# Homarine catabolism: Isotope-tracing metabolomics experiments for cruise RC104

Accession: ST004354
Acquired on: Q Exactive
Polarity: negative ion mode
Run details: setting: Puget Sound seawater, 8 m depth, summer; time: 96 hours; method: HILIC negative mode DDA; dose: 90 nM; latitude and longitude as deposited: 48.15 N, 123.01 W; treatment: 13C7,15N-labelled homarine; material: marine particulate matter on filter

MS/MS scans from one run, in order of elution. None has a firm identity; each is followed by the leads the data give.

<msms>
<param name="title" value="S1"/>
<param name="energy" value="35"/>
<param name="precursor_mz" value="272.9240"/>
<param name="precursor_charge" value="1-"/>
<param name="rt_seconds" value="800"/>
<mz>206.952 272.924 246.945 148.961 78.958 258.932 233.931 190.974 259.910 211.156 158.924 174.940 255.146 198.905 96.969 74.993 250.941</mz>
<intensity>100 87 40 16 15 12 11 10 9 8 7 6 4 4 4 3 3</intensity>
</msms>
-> Reads as inorganic or metal-containing ion.

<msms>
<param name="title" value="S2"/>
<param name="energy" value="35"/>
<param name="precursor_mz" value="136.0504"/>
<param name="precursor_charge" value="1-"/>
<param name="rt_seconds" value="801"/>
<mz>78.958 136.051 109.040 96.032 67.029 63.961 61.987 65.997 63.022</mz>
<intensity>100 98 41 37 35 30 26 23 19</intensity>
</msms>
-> Neutral losses: HCN to 109.040. Low-mass fragments fit 109.040 C5H5N2O-, 67.029 C3H3N2-. Formula: undetermined. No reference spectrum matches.

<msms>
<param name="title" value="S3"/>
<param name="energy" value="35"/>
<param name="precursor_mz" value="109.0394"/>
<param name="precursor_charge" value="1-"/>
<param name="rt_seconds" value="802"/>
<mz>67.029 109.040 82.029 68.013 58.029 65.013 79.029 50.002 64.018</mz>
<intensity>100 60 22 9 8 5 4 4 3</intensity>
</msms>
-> Neutral losses: HCN to 82.029, C2H2O to 67.029. Low-mass fragments fit 82.029 C4H4NO-, 68.013 C3H2NO-, 67.029 C3H3N2-. Formula: undetermined. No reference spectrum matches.

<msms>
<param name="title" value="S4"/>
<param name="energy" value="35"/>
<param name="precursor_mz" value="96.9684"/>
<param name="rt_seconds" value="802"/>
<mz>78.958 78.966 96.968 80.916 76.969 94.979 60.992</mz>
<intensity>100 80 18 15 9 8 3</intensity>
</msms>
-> Reads as inorganic or metal-containing ion.

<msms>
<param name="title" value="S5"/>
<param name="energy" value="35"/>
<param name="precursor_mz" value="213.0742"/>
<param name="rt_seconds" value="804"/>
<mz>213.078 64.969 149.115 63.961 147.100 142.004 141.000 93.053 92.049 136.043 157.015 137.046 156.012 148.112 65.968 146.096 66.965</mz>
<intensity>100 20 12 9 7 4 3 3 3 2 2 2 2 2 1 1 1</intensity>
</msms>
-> Low-mass fragments fit 92.049 C6H6N-. Formula: undetermined. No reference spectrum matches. The spectrum may be mixed.

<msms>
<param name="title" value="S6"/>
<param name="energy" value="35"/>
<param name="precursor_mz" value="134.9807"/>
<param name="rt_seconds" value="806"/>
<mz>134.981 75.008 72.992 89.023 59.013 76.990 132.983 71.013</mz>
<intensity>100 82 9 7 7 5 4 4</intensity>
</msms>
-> Formula: undetermined. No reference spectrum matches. The spectrum may be mixed.

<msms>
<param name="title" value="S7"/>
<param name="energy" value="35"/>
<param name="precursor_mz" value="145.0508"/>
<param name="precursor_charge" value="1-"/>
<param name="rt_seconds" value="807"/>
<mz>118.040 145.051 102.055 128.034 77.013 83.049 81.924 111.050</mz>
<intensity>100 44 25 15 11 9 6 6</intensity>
<label>"C6H4N3- (HCN lost)" "C7H5N4- precursor" "" "" "C4HN2- (C3H4N2 lost)" "" "" ""</label>
</msms>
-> Likely formula C7H6N4 ([M-H]-, ion C7H5N4-). A better scan would help confirm this.

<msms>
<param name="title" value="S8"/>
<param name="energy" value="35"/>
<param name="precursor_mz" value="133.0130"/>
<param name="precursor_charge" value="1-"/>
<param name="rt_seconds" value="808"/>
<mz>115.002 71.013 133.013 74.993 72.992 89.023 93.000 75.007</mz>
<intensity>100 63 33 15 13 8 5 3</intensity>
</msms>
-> Neutral losses: H2O to 115.002, C2H4O2 to 72.992. Low-mass fragments fit 115.002 C4H3O4-, 89.023 C3H5O3-, 72.992 C2HO3-, 71.013 C3H3O2-. Formula: undetermined. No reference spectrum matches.

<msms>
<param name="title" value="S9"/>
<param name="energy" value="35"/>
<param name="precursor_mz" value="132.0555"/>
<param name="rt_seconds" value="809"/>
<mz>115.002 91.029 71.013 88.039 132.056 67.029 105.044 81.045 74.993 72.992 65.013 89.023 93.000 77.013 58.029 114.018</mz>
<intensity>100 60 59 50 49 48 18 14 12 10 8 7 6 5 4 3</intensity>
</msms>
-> Low-mass fragments fit 105.044 C6H5N2-, 91.029 C5H3N2-. Formula: undetermined. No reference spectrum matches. The spectrum may be mixed.

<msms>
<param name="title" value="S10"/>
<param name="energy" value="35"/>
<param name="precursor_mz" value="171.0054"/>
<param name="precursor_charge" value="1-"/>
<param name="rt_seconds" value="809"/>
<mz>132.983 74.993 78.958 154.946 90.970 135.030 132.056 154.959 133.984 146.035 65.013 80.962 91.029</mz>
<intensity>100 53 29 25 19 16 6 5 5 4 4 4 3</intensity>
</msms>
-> Composition C3H8O6P-; not identified further. A better scan would help confirm this. Some main peaks are unassigned, so the spectrum may be mixed.

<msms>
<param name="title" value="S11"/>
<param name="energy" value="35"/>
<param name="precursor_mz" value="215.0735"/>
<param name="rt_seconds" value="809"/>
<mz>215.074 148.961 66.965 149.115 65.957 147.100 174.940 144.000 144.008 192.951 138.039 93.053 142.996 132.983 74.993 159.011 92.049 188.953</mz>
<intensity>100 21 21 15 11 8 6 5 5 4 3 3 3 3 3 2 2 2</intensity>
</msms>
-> Formula: undetermined. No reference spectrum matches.

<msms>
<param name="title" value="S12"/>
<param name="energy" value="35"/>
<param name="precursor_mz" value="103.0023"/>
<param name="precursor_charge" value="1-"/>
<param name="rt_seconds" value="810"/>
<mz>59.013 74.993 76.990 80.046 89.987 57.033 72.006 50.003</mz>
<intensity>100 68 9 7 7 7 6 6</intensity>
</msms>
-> Neutral losses: CO2 to 59.013. Low-mass fragments fit 59.013 C2H3O2-. Formula: undetermined. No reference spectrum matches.

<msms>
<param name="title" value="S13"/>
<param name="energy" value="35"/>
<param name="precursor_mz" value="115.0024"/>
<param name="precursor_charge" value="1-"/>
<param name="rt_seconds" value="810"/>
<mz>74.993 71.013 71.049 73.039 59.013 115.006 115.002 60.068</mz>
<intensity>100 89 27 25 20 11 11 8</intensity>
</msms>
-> Neutral losses: CO2 to 71.013. Low-mass fragments fit 71.013 C3H3O2-, 59.013 C2H3O2-. Formula: undetermined. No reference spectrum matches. The spectrum may be mixed.

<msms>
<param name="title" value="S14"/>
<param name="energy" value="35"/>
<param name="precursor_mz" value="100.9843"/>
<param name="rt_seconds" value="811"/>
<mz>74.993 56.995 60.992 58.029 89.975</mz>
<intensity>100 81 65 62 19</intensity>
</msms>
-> Neutral losses: CO2 to 56.995. Formula: undetermined. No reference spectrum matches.

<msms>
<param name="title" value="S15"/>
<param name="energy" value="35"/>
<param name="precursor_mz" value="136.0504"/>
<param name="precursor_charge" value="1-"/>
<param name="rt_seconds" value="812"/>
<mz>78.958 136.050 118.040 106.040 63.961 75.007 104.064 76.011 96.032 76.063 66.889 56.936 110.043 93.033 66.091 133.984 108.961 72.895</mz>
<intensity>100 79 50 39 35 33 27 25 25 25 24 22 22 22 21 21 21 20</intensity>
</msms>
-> Tentative composition C6H6N3O-. A better scan would help confirm this. The spectrum may be mixed.

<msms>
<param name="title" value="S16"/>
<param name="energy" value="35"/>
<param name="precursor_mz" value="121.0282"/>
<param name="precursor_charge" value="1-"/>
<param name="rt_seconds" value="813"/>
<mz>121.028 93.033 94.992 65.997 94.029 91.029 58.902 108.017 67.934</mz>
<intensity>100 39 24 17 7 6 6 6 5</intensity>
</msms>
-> Neutral losses: CO to 93.033. Low-mass fragments fit 91.029 C5H3N2-. Formula: undetermined. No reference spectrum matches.

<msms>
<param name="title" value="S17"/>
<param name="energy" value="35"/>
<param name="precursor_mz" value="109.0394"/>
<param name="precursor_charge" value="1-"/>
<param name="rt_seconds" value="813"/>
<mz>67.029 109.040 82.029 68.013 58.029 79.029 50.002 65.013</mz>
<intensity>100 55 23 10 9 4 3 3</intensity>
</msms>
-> Neutral losses: HCN to 82.029, C2H2O to 67.029. Low-mass fragments fit 82.029 C4H4NO-, 68.013 C3H2NO-, 67.029 C3H3N2-. Formula: undetermined. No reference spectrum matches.

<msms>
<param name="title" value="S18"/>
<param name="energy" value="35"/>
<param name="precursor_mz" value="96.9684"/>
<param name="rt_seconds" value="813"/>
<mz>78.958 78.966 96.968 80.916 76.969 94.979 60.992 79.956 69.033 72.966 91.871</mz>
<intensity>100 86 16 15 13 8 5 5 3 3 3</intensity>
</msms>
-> Reads as inorganic or metal-containing ion.

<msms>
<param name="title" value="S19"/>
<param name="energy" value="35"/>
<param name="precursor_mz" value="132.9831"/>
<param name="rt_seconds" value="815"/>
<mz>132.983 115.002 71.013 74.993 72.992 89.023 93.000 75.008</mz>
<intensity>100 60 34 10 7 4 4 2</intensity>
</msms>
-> Low-mass fragments fit 72.992 C2HO3-, 71.013 C3H3O2-. Formula: undetermined. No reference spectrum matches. The spectrum may be mixed.

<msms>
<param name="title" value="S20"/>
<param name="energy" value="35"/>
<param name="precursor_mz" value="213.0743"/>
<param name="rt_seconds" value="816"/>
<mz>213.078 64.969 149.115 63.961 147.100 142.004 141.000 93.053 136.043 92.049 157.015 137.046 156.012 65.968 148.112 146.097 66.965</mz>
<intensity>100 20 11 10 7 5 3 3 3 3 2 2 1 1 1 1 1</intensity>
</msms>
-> Low-mass fragments fit 92.049 C6H6N-. Formula: undetermined. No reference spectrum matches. The spectrum may be mixed.

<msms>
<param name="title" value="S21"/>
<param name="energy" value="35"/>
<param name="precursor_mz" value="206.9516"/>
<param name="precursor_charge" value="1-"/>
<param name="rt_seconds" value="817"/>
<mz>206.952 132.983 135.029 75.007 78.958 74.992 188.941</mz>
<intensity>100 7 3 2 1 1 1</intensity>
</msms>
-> Reads as inorganic or metal-containing ion. A better scan would help confirm this.

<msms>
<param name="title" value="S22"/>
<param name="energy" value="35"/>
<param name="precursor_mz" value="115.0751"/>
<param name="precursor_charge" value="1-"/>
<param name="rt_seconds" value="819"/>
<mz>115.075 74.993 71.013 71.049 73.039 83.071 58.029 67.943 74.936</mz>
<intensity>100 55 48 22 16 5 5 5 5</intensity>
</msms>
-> Low-mass fragments fit 73.039 C2H5N2O-, 71.013 C3H3O2-, 58.029 C2H4NO-. Formula: undetermined. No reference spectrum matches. The spectrum may be mixed.

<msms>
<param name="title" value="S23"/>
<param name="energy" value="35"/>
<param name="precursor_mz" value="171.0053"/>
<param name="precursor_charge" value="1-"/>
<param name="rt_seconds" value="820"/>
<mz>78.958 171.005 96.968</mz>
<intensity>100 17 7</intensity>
<label>"O3P- (C3H8O3 lost)" "C3H8O6P- precursor" "H2O4P- (C3H6O2 lost)"</label>
</msms>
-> Tentative composition C3H8O6P-.
Possible structures for C3H9O6P [M-H]- (probability): Glycerol 3-phosphate, O=P(O)(O)OCC(O)CO: 41%; Glycerol 2-phosphate, O=P(O)(O)OC(CO)CO: 12%; none of these: 47%

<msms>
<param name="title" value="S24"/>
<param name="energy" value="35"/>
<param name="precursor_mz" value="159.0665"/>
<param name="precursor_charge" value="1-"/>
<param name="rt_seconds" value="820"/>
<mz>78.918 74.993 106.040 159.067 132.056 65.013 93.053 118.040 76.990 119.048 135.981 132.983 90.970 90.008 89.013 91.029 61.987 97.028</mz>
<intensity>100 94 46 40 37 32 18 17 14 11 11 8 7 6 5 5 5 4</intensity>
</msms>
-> Tentative composition C8H7N4-. This spectrum alone may not be enough to confirm it.

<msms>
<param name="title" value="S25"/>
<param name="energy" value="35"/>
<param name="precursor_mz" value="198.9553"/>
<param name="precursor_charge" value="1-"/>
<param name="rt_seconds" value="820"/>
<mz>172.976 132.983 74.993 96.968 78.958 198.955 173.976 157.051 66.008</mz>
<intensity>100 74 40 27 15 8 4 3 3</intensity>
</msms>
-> Reads as inorganic or metal-containing ion.
